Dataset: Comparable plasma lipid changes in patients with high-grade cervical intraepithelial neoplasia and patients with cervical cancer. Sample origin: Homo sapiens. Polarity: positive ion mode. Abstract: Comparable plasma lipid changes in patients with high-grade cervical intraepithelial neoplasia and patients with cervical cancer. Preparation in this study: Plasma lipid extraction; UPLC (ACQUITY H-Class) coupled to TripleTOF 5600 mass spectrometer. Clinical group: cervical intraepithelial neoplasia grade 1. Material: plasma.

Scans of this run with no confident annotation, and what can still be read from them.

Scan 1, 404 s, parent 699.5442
699.547 100 precursor
184.071 6
184.077 6 C12H10NO+
238.841 3
Result: Tentative composition C39H76N2O6P+.

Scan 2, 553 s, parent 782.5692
782.563 100 precursor
184.073 8 C5H15NO4P+
780.134 2
Result: C44H81NO8P+; most likely C44H80NO8P as [M+H]+. No structure assigned. Likely class: Glycerophospholipids.

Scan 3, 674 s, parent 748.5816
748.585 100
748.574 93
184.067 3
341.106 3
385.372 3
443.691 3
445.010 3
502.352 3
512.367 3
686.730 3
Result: Tentative composition C41H83NO8P+.

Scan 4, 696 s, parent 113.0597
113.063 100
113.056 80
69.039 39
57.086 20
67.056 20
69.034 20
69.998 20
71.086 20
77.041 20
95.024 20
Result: C6H9O2+; most likely C6H8O2 as [M+H]+. No structure assigned.

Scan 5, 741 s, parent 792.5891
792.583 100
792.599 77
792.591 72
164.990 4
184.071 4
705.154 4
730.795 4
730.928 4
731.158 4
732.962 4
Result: Tentative composition C46H83NO7P+.

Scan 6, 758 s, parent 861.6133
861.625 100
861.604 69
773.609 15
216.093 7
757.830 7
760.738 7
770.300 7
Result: Tentative composition C49H86N2O8P+.

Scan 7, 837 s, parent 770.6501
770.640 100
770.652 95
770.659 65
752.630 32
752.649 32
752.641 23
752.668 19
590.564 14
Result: Tentative composition C45H88NO8+.
